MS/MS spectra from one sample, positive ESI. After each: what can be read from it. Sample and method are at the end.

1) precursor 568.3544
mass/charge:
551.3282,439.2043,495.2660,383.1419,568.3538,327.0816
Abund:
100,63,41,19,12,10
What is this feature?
Ion C34H51NO4P+, likely [M+NH4]+ of C34H47O4P; structure open. Confidence 0.90. Retention 5.6 min.
Chance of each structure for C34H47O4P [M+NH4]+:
  bis(2,4-ditert-butylphenyl) phenyl phosphate, CC(C)(C)c1ccc(OP(=O)(Oc2ccccc2)Oc2ccc(C(C)(C)C)cc2C(C)(C)C)c(C(C)(C)C)c1 0.22
  CC(C)(C)c1ccc(OP(=O)(Oc2ccc(C(C)(C)C)cc2)Oc2ccc(C(C)(C)C)cc2C(C)(C)C)cc1 (in silico) 0.12
  other 0.66
Assigned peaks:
  m/z 568.3538 C34H51NO4P+ precursor
  m/z 551.3282 C34H48O4P+
  m/z 495.2660 C30H40O4P+
  m/z 439.2043 C26H32O4P+
  m/z 383.1419 C22H24O4P+

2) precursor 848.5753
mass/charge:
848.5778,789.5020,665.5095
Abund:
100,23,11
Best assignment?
A weak lead: PC 38:4;O, C46H84NO9P, [M+Na]+. A better scan would help confirm this. Confidence 0.66. Retention 5.8 min.
Assigned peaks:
  m/z 848.5778 C46H84NNaO9P+ precursor
  m/z 789.5020 C43H75NaO9P+

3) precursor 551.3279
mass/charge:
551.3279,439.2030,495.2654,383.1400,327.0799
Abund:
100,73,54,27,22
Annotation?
[M+H]+ of C34H47O4P; best candidate, uncertain: bis(2,4-ditert-butylphenyl) phenyl phosphate, CC(C)(C)c1ccc(OP(=O)(Oc2ccccc2)Oc2ccc(C(C)(C)C)cc2C(C)(C)C)c(C(C)(C)C)c1. Confidence 0.55. Retention 5.6 min.
Chance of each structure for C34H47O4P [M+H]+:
  bis(2,4-ditert-butylphenyl) phenyl phosphate, CC(C)(C)c1ccc(OP(=O)(Oc2ccccc2)Oc2ccc(C(C)(C)C)cc2C(C)(C)C)c(C(C)(C)C)c1 0.55
  other 0.45
Assigned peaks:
  m/z 551.3279 C34H48O4P+ precursor
  m/z 495.2654 C30H40O4P+
  m/z 439.2030 C26H32O4P+
  m/z 383.1400 C22H24O4P+

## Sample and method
Study design: Mice fed a 5% ethanol diet for 10 days were injected with adenovirus expressing shRNA against Bmal1 or a control shRNA (Lacz) to test how Bmal1 knockdown affects liver metabolism. Liver tissue from each group was pooled. Pooled plasma, lipid standards and pooled experiment samples served as QC and standards.
Method: positive mode
Run type: pooled QC
Study: Metabolomics Workbench ST000674 - GNPS - Bmal1-ethanol based diet and liver injury
